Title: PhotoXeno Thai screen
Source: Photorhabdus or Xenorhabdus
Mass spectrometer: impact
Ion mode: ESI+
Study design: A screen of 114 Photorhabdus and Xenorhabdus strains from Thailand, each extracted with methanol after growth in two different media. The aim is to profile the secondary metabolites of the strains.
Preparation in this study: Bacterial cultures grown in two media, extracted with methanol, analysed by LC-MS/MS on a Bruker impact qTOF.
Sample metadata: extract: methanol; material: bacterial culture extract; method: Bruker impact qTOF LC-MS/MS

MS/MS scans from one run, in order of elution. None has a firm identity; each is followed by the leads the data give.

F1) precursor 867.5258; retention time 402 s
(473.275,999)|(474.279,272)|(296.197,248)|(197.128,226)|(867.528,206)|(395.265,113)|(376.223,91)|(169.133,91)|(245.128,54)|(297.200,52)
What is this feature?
Best ion formula, uncertain: C45H71N8O9+.
Peak formulas, by exact mass: 169.133 C9H17N2O+; 197.128 C10H17N2O2+; 245.128 C14H17N2O2+; 867.528 precursor

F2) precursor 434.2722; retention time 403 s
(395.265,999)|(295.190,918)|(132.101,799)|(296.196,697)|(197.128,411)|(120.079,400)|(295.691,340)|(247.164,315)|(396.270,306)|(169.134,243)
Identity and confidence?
Small ions: 120.079 C8H10N+. No confident formula. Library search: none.

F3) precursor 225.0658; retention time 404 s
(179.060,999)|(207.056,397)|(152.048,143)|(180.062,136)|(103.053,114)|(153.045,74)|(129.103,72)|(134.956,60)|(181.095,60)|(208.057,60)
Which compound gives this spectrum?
Best ion formula, uncertain: C13H9N2O2+. This ion alone may not settle the call.
Peak formulas, by exact mass: 152.048 C11H6N+ (loss of C2H3NO2); 179.060 C12H7N2+ (loss of CH2O2)

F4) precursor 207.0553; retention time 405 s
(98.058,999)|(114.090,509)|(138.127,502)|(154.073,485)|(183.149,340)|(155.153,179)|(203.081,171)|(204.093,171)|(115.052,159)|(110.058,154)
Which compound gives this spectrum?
Best ion formula, uncertain: C13H7N2O+. A better scan would help confirm this. Some main peaks are unassigned, so the spectrum may be mixed.

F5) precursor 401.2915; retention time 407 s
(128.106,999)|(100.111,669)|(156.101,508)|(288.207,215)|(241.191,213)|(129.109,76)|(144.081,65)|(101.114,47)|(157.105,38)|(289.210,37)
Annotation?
Small ions: 144.081 C10H10N+, 100.111 C6H14N+. Candidate ion formulas, none certain: C23H37N4O2+, score 0.28. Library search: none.

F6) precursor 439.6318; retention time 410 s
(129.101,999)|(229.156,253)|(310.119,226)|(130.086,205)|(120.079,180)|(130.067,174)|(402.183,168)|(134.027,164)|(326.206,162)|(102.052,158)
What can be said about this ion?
Small ions: 130.086 C6H12NO2+, 120.079 C8H10N+. No confident formula. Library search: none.

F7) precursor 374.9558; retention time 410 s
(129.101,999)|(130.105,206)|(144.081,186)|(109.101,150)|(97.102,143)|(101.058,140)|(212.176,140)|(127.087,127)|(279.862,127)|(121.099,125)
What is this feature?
Small ions: 127.087 C6H11N2O+, 109.101 C8H13+, 97.102 C7H13+. No confident formula. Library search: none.

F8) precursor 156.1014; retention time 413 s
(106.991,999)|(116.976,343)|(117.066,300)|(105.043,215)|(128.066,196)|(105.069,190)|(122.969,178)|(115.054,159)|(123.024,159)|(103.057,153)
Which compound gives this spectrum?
Best ion formula, uncertain: C8H14NO2+. Some main peaks are unassigned, so the spectrum may be mixed.

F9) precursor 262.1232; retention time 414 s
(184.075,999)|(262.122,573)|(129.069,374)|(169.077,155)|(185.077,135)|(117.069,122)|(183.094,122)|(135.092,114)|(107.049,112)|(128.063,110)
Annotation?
Precursor loses C6H6 to 184.075. Small ions: 129.069 C10H9+, 117.069 C9H9+. Candidate ion formulas, none certain: C18H16NO+, score 0.49. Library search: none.

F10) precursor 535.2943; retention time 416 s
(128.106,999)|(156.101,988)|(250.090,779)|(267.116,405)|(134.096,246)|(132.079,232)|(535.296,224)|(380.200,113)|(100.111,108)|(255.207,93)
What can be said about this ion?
Best ion formula, uncertain: C27H43N4O5S+.
Peak formulas, by exact mass: 100.111 C6H14N+; 128.106 C7H14NO+; 132.079 C9H10N+; 134.096 C9H12N+; 156.101 C8H14NO2+; 255.207 C19H27+; 535.296 precursor
Structure candidates for C27H42N4O5S [M+H]+, most likely first: 22% CSCCC(NC(=O)C(CC(C)C)NC(=O)C(CC(C)C)NC(C)=O)C(=O)C(=O)NCc1ccccc1; 78% none of these

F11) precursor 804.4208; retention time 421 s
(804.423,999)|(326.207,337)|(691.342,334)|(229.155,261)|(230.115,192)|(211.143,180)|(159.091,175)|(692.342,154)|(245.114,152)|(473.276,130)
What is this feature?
No confident formula. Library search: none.

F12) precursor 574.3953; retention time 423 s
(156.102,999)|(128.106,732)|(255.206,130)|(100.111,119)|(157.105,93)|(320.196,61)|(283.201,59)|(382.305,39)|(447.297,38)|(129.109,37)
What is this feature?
Small ions: 156.102 C8H14NO2+, 100.111 C6H14N+. No confident formula. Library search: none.

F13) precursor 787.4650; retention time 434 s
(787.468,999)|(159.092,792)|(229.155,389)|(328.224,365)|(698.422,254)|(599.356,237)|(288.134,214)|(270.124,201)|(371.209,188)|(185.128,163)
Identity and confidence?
No confident formula. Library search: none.

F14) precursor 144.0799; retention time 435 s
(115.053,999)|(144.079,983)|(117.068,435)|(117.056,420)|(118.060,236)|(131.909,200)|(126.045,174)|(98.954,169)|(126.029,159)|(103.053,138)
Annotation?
Best ion formula, uncertain: C10H10N+. The call may need more than this one scan.
Peak formulas, by exact mass: 103.053 C8H7+ (loss of C2H3N); 115.053 C9H7+ (loss of CH3N); 117.056 C8H7N+•; 117.068 C9H9+ (loss of HCN); 126.045 C10H6+•; 144.079 precursor

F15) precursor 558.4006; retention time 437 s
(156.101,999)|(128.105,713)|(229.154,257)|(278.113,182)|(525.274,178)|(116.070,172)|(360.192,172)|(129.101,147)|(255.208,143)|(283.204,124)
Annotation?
Small ions: 116.070 C5H10NO2+. No confident formula. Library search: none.

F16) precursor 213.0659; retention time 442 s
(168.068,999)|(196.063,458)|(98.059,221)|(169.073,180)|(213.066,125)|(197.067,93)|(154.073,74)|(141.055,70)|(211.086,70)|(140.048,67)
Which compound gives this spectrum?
Best ion formula, uncertain: C12H9N2O2+. The call may need more than this one scan.

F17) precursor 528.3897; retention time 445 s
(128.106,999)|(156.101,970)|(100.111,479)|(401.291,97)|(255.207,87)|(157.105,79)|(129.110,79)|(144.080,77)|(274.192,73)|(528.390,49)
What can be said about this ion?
Small ions: 156.101 C8H14NO2+, 144.080 C10H10N+, 100.111 C6H14N+. No confident formula. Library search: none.

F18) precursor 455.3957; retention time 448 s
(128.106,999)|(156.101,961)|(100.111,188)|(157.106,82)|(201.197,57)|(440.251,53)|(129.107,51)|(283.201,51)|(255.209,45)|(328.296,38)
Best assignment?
Small ions: 156.101 C8H14NO2+, 100.111 C6H14N+. Candidate ion formulas, none certain: C25H51N4O3+, score 0.36. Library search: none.

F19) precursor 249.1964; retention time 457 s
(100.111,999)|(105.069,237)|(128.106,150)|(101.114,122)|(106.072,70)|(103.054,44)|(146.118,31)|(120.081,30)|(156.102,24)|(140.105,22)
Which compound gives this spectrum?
Likely formula C15H24N2O ([M+H]+, ion C15H25N2O+).
Peak formulas, by exact mass: 100.111 C6H14N+; 103.054 C8H7+; 105.069 C8H9+; 128.106 C7H14NO+

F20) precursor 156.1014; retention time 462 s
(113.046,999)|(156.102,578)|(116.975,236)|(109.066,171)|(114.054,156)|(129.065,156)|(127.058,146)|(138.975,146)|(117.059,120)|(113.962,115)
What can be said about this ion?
Likely formula C8H13NO2 ([M+H]+, ion C8H14NO2+).

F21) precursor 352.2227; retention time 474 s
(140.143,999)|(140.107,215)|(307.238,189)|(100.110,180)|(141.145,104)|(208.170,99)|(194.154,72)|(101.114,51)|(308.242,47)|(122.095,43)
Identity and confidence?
Small ions: 140.143 C9H18N+, 140.107 C8H14NO+, 100.110 C6H14N+. Candidate ion formulas, none certain: C18H30N3O4+, score 0.26. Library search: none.

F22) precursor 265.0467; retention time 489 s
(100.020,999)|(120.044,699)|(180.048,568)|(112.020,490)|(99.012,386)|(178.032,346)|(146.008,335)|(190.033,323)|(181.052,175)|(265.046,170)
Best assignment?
Likely formula C12H12N2OS2 ([M+H]+, ion C12H13N2OS2+).
Peak formulas, by exact mass: 100.020 C4H6NS+; 112.020 C5H6NS+; 120.044 C7H6NO+; 146.008 C5H8NS2+; 178.032 C9H8NOS+ (loss of C3H5NS); 180.048 C9H10NOS+ (loss of C3H3NS); 265.046 precursor
Structure candidates for C12H12N2OS2 [M+H]+, most likely first: 19% Oc1ccccc1C1=NC(C2N=CCS2)CS1 (in silico); 81% none of these

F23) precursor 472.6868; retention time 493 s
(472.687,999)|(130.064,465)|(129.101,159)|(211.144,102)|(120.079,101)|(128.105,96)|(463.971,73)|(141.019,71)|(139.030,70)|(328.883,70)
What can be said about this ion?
Small ions: 130.064 C9H8N+. No confident formula. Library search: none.

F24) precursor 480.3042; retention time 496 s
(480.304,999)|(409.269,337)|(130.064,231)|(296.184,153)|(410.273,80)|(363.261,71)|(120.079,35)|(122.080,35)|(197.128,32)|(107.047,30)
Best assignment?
Best ion formula, uncertain: C23H43N3NaO6+. This ion alone may not settle the call.
Peak formulas, by exact mass: 120.079 C8H10N+; 122.080 C4H12NO3+; 130.064 C9H8N+; 296.184 C16H26NO4+; 409.269 C22H37N2O5+ (loss of CH6NNaO); 480.304 precursor

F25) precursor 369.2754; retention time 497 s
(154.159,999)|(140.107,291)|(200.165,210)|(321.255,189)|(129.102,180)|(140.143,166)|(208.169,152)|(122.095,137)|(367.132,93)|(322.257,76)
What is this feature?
Small ions: 154.159 C10H20N+, 140.143 C9H18N+, 140.107 C8H14NO+, 122.095 C8H12N+. Candidate ion formulas, none certain: C20H37N2O4+, score 0.49. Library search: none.

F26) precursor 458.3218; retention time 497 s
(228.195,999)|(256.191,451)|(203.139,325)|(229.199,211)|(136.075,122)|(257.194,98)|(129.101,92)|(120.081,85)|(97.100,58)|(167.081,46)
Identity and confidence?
Likely formula C23H43N3O6 ([M+H]+, ion C23H44N3O6+).
Peak formulas, by exact mass: 97.100 C7H13+; 120.081 C8H10N+; 136.075 C8H10NO+; 167.081 C8H11N2O2+; 203.139 C9H19N2O3+; 228.195 C13H26NO2+
Structure candidates for C23H43N3O6 [M+H]+, most likely first: 4% CCCCCC(O)CC(=O)NC(C(=O)NC(C)C(=O)NC(CC(C)C)C(=O)O)C(C)CC (in silico); 3% CCCCC(C)C(O)CC(=O)NC(C(=O)NC(C)C(=O)NC(CC(C)C)C(=O)O)C(C)C (in silico); 3% CCCCC(C)C(O)CC(=O)NC(C(=O)NC(C)C(=O)NC(C(=O)O)C(C)CC)C(C)C (in silico); 90% none of these

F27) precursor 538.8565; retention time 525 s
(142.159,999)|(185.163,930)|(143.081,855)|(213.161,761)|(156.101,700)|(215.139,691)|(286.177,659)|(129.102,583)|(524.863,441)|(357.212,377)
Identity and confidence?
Small ions: 142.159 C9H20N+. No confident formula. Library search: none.

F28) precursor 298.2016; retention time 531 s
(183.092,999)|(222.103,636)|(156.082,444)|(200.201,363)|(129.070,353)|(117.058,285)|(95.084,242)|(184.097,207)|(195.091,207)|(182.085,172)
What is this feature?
Ion formula C16H28NO4+; adduct and structure open. This ion alone may not settle the call. Some main peaks are unassigned, so the spectrum may be mixed.

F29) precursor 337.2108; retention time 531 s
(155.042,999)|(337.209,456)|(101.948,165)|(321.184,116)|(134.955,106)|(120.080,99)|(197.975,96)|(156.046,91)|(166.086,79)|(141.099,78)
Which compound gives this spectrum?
Tentatively Asn-C12:0, CCCCCCCCCCCC(=O)NC(CC(N)=O)C(=O)O or a related isomer (C16H30N2O4, [M+Na]+). Likely class: Carboxylic acids and derivatives.
Peak formulas, by exact mass: 120.080 C8H10N+; 141.099 C5H14N2NaO+; 155.042 C4H8N2NaO3+; 337.209 precursor
Structure candidates for C16H30N2O4 [M+Na]+, most likely first: 23% Asn-C12:0, CCCCCCCCCCCC(=O)NC(CC(N)=O)C(=O)O; 77% none of these

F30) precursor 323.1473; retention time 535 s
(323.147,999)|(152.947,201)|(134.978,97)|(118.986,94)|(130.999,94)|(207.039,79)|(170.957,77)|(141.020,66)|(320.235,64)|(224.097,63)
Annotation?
No confident formula. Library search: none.

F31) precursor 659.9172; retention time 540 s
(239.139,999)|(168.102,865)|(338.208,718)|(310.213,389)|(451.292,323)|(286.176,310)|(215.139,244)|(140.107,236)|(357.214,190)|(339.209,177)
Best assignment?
Small ions: 168.102 C9H14NO2+, 140.107 C8H14NO+. No confident formula. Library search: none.

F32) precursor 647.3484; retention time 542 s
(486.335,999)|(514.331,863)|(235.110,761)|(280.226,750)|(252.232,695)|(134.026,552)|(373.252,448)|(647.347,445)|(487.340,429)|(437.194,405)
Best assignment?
No confident formula. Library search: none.

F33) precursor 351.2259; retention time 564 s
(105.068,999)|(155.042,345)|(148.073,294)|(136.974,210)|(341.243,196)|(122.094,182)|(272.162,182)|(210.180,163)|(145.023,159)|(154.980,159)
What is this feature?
Ion formula C17H32N2NaO4+; adduct and structure open. This ion alone may not settle the call.

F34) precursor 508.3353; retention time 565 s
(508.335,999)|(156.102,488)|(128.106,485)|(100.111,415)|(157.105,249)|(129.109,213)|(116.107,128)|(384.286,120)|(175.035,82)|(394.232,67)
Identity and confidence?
Small ions: 156.102 C8H14NO2+, 116.107 C6H14NO+, 100.111 C6H14N+. No confident formula. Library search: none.
